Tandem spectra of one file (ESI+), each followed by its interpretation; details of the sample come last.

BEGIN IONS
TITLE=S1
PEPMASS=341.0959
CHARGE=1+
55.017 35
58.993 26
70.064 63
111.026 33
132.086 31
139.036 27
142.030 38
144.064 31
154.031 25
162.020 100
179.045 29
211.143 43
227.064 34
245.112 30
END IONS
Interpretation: Mass differences fit C6H10O5 to 179.045. Small ions: 70.064 C4H8N+, 55.017 C3H3O+. Candidate ion formulas, none certain: C15H21N2O3S2+, score 0.20. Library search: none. Retention time: 1.5 min. Energy setting: 20.

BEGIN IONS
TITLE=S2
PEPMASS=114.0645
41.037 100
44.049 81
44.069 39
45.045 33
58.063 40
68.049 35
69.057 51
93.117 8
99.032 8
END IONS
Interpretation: Ion C4H8N3O+, likely [M+H]+ of C4H7N3O; structure open. A better scan would help confirm this. Retention time: 1.6 min. Energy setting: 20.
Peaks: 58.063 = C3H8N+ (CN2O lost); 44.049 = C2H6N+ (C2H2N2O lost); 41.037 = C3H5+ (CH3N3O lost)

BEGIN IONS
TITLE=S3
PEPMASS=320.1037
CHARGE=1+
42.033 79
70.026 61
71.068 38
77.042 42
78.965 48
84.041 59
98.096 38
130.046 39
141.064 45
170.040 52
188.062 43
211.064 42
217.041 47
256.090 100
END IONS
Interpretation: Mass differences fit CH2O2 + H2O to 256.090, C5H8O4 to 188.062. Small ions: 98.096 C6H12N+, 42.033 C2H4N+. No formula scored well. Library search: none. Retention time: 1.6 min. Energy setting: 20.

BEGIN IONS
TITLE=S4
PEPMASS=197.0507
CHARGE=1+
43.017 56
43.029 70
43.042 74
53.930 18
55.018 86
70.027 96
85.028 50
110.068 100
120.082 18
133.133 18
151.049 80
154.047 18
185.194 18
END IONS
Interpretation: Mass differences fit HNCO to 154.047. Small ions: 70.027 C3H4NO+, 43.017 C2H3O+. No formula scored well. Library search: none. Retention time: 1.5 min. Energy setting: 20.

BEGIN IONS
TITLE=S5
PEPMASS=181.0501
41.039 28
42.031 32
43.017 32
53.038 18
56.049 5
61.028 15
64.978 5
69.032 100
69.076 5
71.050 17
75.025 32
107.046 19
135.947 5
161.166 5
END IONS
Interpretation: Best ion formula, uncertain: C6H13O4S+. A better scan would help confirm this. Retention time: 1.6 min. Energy setting: 20.
Peaks: 75.025 = C3H7S+; 71.050 = C4H7O+; 69.032 = C4H5O+; 61.028 = C2H5O2+; 53.038 = C4H5+; 43.017 = C2H3O+; 41.039 = C3H5+

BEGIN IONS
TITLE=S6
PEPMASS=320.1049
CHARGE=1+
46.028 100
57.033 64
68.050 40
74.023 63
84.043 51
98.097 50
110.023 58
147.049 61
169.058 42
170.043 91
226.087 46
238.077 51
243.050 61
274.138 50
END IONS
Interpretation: Small ions: 98.097 C6H12N+, 74.023 C2H4NO2+, 68.050 C4H6N+, 57.033 C3H5O+. No formula scored well. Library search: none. Retention time: 1.5 min. Energy setting: 20.

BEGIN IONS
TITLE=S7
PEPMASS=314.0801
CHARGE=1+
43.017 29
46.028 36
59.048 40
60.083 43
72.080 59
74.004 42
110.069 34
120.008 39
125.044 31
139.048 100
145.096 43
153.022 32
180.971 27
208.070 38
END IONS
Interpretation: Best ion formula, uncertain: C11H17NNaO8+. Another ion of the same compound would help confirm this. Retention time: 1.6 min. Energy setting: 20.
Peaks: 125.044 = C3H9O5+; 72.080 = C4H10N+; 59.048 = C3H7O+; 46.028 = CH4NO+; 43.017 = C2H3O+

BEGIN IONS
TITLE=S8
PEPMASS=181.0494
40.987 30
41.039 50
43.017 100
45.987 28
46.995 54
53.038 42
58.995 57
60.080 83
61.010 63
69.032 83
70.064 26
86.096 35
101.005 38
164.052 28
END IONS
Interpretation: Small ions: 43.017 C2H3O+, 41.039 C3H5+. No formula scored well. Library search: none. Retention time: 1.6 min. Energy setting: 20.

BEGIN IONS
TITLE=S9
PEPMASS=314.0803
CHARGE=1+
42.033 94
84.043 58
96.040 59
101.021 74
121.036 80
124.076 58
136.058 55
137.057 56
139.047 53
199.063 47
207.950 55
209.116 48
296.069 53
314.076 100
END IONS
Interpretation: Mass differences fit H2O to 296.069. Small ions: 42.033 C2H4N+. No formula scored well. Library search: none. Retention time: 1.5 min. Energy setting: 20.

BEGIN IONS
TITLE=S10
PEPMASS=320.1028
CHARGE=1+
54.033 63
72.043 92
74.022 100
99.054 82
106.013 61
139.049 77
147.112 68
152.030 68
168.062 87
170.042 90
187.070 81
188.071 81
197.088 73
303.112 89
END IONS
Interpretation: Small ions: 74.022 C2H4NO2+, 72.043 C3H6NO+, 54.033 C3H4N+. No formula scored well. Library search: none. Retention time: 1.6 min. Energy setting: 20.

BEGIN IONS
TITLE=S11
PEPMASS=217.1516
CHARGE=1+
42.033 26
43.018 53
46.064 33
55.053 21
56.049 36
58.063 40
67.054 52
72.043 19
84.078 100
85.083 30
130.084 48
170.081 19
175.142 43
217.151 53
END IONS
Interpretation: Mass differences fit C2H2O to 175.142. Small ions: 72.043 C3H6NO+, 58.063 C3H8N+, 55.053 C4H7+, 46.064 C2H8N+. No formula scored well. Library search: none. Retention time: 1.6 min. Energy setting: 20.

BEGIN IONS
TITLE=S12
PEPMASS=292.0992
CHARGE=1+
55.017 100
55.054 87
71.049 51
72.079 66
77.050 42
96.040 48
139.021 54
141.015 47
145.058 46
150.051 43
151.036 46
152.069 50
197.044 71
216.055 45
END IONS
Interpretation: Best ion formula, uncertain: C11H18NO8+. A better scan would help confirm this. Retention time: 1.6 min. Energy setting: 20.
Peaks: 197.044 = C9H9O5+ (C2H9NO3 lost); 152.069 = C8H10NO2+; 151.036 = C8H7O3+; 72.079 = C4H10N+; 71.049 = C4H7O+; 55.054 = C4H7+; 55.017 = C3H3O+
Structure candidates, most likely first: 5-N-Acetyl-2-deoxy-2,3-didehydro-neuraminic acid, CC(=O)NC1C(O)C=C(C(=O)O)OC1C(O)C(O)CO as [M+H]+ 0.33; N-acetylneuraminate, CC(=O)NC1C(O)CC(O)(C(=O)O)OC1C(O)C(O)CO as [M+H-H2O]+ 0.05; CC(=O)NC(C(O)C(O)CO)C1OC(O)(C(=O)O)CC1O as [M+H-H2O]+ 0.03; other 0.59

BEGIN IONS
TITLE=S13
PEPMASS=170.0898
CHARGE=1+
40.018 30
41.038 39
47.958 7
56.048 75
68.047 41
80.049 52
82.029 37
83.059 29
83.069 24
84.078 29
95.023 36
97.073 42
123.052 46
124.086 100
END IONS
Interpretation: Best ion formula, uncertain: C7H12N3O2+. Retention time: 1.6 min. Energy setting: 20.
Peaks: 124.086 = C6H10N3+ (CH2O2 lost); 95.023 = C4H3N2O+ (C3H9NO lost); 83.059 = C4H7N2+ (C3H5NO2 lost); 82.029 = C4H4NO+ (C3H8N2O lost); 80.049 = C5H6N+ (C2H6N2O2 lost); 56.048 = C3H6N+; 41.038 = C3H5+; 40.018 = C2H2N+
Structure candidates for C7H11N3O2 [M+H]+, most likely first: 1-Methyl-L-histidine, Cn1cnc(CC(N)C(=O)O)c1 0.26; aminozooanemonin, Cn1cc(CC(=O)[O-])[n+](C)c1N 0.05; 3-methylhistidine, Cn1cncc1CC(N)C(=O)O 0.04; other 0.65

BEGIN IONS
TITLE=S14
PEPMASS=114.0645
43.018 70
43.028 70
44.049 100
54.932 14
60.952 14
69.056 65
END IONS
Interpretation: [M+H]+ of C4H7N3O; best candidate, uncertain: Creatinine, CN1CC(=O)NC1=N. Retention time: 1.6 min. Energy setting: 20.
Peaks: 44.049 = C2H6N+ (C2H2N2O lost); 43.018 = C2H3O+ (C2H5N3 lost)
Structure candidates for C4H7N3O [M+H]+, most likely first: Creatinine, CN1CC(=O)NC1=N 0.61; other 0.39

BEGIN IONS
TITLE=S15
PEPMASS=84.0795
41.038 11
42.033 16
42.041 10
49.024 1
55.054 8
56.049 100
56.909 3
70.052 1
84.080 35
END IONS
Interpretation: Ion C5H10N+, likely [M+H]+ of C5H9N; structure open. Retention time: 1.6 min. Energy setting: 20.
Peaks: 84.080 = C5H10N+ (precursor); 56.049 = C3H6N+ (C2H4 lost); 55.054 = C4H7+ (CH3N lost); 42.033 = C2H4N+ (C3H6 lost); 41.038 = C3H5+ (C2H5N lost)
Structure candidates for C5H9N [M+H]+, most likely first: Pentanenitrile, CCCCC#N 0.19; 2-ethyl-3-methyl-2H-azirine, CCC1N=C1C 0.05; 2-Methylbutyronitrile, CCC(C)C#N 0.05; other 0.71

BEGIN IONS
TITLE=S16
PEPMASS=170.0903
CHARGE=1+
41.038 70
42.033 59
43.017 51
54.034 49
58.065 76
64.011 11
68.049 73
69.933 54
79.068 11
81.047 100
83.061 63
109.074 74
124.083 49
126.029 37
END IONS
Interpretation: Ion C7H12N3O2+, likely [M+H]+ of C7H11N3O2; structure open. Retention time: 1.6 min. Energy setting: 20.
Peaks: 126.029 = C4H4N3O2+ (C3H8 lost); 109.074 = C6H9N2+ (CH3NO2 lost); 83.061 = C4H7N2+ (C3H5NO2 lost); 68.049 = C4H6N+; 58.065 = C3H8N+; 54.034 = C3H4N+; 43.017 = C2H3O+; 42.033 = C2H4N+; 41.038 = C3H5+
Structure candidates for C7H11N3O2 [M+H]+, most likely first: Ipronidazole, CC(C)c1ncc([N+](=O)[O-])n1C 0.43; 1-Methyl-L-histidine, Cn1cnc(CC(N)C(=O)O)c1 0.22; 4-[(2R)-2-aminopropyl]imidazole-1-carboxylic acid, CC(N)Cc1cn(C(=O)O)cn1 0.05; other 0.30

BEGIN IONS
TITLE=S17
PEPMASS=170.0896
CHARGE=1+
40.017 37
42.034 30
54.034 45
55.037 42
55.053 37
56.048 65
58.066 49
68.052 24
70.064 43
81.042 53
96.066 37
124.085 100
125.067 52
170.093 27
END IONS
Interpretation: Best ion formula, uncertain: C7H12N3O2+. Possibly formed in the source. Retention time: 1.6 min. Energy setting: 20.
Peaks: 170.093 = C7H12N3O2+ (precursor); 124.085 = C6H10N3+ (CH2O2 lost); 70.064 = C4H8N+; 58.066 = C3H8N+; 56.048 = C3H6N+; 55.053 = C4H7+; 54.034 = C3H4N+; 42.034 = C2H4N+; 40.017 = C2H2N+

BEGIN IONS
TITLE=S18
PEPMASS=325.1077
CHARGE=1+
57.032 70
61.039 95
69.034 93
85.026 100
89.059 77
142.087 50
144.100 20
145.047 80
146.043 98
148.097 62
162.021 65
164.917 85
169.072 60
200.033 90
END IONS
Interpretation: Best ion formula, uncertain: C12H21O10+. A better scan would help confirm this. Some main peaks are unassigned, so the spectrum may be mixed. Retention time: 1.5 min. Energy setting: 20.

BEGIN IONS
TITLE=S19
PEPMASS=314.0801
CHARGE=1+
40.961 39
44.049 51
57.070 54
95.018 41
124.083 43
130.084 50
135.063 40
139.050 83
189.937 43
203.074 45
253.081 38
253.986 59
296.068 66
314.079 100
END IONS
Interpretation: Mass differences fit H2O to 296.068. Small ions: 57.070 C4H9+, 44.049 C2H6N+. No formula scored well. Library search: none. Retention time: 1.5 min. Energy setting: 20.

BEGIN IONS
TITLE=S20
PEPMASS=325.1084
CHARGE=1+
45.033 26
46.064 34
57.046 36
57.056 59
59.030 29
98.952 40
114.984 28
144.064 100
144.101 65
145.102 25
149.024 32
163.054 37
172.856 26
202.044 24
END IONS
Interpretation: Best ion formula, uncertain: C12H21O10+. A better scan would help confirm this. Some main peaks are unassigned, so the spectrum may be mixed. Retention time: 1.5 min. Energy setting: 20.

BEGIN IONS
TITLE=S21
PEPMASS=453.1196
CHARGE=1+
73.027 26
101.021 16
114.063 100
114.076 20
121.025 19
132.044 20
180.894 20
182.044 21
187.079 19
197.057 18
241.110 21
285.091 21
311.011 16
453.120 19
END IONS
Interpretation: Small ions: 73.027 C3H5O2+. No formula scored well. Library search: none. Retention time: 1.5 min. Energy setting: 20.

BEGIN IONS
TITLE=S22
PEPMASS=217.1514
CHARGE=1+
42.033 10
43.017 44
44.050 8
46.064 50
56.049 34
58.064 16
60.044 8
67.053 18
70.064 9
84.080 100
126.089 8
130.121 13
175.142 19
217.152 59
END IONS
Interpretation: [M+H]+ of C10H20N2O3; best candidate, uncertain: N2-acetyl,N6,N6-dimethyllysine, CC(=O)NC(CCCCN(C)C)C(=O)O. Likely class: Carboxylic acids and derivatives. Retention time: 1.6 min. Energy setting: 20.
Peaks: 217.152 = C10H21N2O3+ (precursor); 175.142 = C8H19N2O2+ (C2H2O lost); 130.121 = C7H16NO+ (C3H5NO2 lost); 126.089 = C7H12NO+ (C3H9NO2 lost); 84.080 = C5H10N+; 70.064 = C4H8N+; 67.053 = C5H7+; 60.044 = C2H6NO+; 58.064 = C3H8N+; 56.049 = C3H6N+; 46.064 = C2H8N+; 44.050 = C2H6N+; 43.017 = C2H3O+; 42.033 = C2H4N+
Structure candidates for C10H20N2O3 [M+H]+, most likely first: N2-acetyl,N6,N6-dimethyllysine, CC(=O)NC(CCCCN(C)C)C(=O)O 0.70; other 0.30

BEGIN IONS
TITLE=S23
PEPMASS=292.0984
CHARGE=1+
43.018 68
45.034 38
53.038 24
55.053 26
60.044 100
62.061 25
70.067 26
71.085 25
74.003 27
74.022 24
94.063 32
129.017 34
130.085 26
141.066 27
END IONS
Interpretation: Best ion formula, uncertain: C11H18NO8+. A better scan would help confirm this. Retention time: 1.6 min. Energy setting: 20.
Peaks: 130.085 = C6H12NO2+; 129.017 = C5H5O4+; 94.063 = C6H8N+; 74.022 = C2H4NO2+; 71.085 = C5H11+; 70.067 = C4H8N+; 62.061 = C2H8NO+; 60.044 = C2H6NO+; 55.053 = C4H7+; 53.038 = C4H5+; 45.034 = C2H5O+; 43.018 = C2H3O+
Structure candidates, most likely first: 5-N-Acetyl-2-deoxy-2,3-didehydro-neuraminic acid, CC(=O)NC1C(O)C=C(C(=O)O)OC1C(O)C(O)CO as [M+H]+ 0.33; N-acetylneuraminate, CC(=O)NC1C(O)CC(O)(C(=O)O)OC1C(O)C(O)CO as [M+H-H2O]+ 0.05; CC(=O)NC(C(O)C(O)CO)C1OC(O)(C(=O)O)CC1O as [M+H-H2O]+ 0.03; other 0.59

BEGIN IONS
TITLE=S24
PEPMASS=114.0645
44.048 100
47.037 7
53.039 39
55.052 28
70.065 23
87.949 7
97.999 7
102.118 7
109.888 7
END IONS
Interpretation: [M+H]+ of C4H7N3O; best candidate, uncertain: Creatinine, CN1CC(=O)NC1=N. A better scan would help confirm this. Retention time: 1.6 min. Energy setting: 20.
Peaks: 44.048 = C2H6N+ (C2H2N2O lost)
Structure candidates for C4H7N3O [M+H]+, most likely first: Creatinine, CN1CC(=O)NC1=N 0.54; Cc1[nH]c(N)nc1O (in silico) 0.08; other 0.38

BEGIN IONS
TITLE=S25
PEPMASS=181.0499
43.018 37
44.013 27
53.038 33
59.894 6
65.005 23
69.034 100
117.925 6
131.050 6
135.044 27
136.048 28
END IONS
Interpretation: Best ion formula, uncertain: C6H13O4S+. A better scan would help confirm this. Retention time: 1.5 min. Energy setting: 20.
Peaks: 69.034 = C4H5O+; 65.005 = CH5OS+; 53.038 = C4H5+; 43.018 = C2H3O+

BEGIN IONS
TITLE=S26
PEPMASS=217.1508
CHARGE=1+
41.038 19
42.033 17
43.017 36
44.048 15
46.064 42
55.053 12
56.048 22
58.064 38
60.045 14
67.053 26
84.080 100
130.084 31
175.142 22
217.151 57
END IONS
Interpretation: [M+H]+ of C10H20N2O3; best candidate, uncertain: N2-acetyl,N6,N6-dimethyllysine, CC(=O)NC(CCCCN(C)C)C(=O)O. Retention time: 1.6 min. Energy setting: 20.
Peaks: 175.142 = C8H19N2O2+ (C2H2O lost); 130.084 = C6H12NO2+ (C4H9NO lost); 84.080 = C5H10N+; 67.053 = C5H7+; 60.045 = C2H6NO+; 58.064 = C3H8N+; 56.048 = C3H6N+; 55.053 = C4H7+; 46.064 = C2H8N+; 44.048 = C2H6N+; 43.017 = C2H3O+; 42.033 = C2H4N+; 41.038 = C3H5+
Structure candidates for C10H20N2O3 [M+H]+, most likely first: N2-acetyl,N6,N6-dimethyllysine, CC(=O)NC(CCCCN(C)C)C(=O)O 0.69; other 0.31

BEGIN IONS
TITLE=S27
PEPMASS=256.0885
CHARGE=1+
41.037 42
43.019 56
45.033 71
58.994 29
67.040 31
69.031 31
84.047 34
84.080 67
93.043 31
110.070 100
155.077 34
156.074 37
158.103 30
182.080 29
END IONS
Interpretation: Best ion formula, uncertain: C10H14N3O5+. A better scan would help confirm this. Retention time: 1.5 min. Energy setting: 20.
Peaks: 182.080 = C9H12NO3+ (CH2N2O2 lost); 110.070 = C5H8N3+; 93.043 = C5H5N2+; 84.080 = C5H10N+; 45.033 = C2H5O+; 43.019 = C2H3O+; 41.037 = C3H5+

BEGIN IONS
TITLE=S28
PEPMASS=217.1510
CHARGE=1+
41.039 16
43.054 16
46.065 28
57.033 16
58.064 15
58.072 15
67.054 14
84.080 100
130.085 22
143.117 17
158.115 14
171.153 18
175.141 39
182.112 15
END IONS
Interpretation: [M+H]+ of C10H20N2O3; best candidate, uncertain: N2-acetyl,N6,N6-dimethyllysine, CC(=O)NC(CCCCN(C)C)C(=O)O. A better scan would help confirm this. Retention time: 1.5 min. Energy setting: 20.
Peaks: 158.115 = C8H16NO2+ (C2H5NO lost); 143.117 = C7H15N2O+ (C3H6O2 lost); 130.085 = C6H12NO2+ (C4H9NO lost); 84.080 = C5H10N+; 67.054 = C5H7+; 58.064 = C3H8N+; 57.033 = C3H5O+; 46.065 = C2H8N+; 43.054 = C3H7+; 41.039 = C3H5+
Structure candidates for C10H20N2O3 [M+H]+, most likely first: N2-acetyl,N6,N6-dimethyllysine, CC(=O)NC(CCCCN(C)C)C(=O)O 0.66; other 0.34

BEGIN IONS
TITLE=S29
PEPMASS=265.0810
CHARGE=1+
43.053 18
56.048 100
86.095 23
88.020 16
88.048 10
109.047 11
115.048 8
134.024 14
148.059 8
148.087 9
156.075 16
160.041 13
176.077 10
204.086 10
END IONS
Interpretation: Small ions: 86.095 C5H12N+, 56.048 C3H6N+, 43.053 C3H7+. No formula scored well. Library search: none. Retention time: 1.6 min. Energy setting: 20.

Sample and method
Sample origin: Homo sapiens
Instrument: Bruker TIMS tof MS
Material: urine
Extract: untreated raw urine
This injection: sample source: Urine; factor: Metabolite peak Area; chromatography: Reversed phase; Bruker Intensity Solo 1.8 C18-2 (2.1 × 100 mm 1.8 μm 90 Å)
Title: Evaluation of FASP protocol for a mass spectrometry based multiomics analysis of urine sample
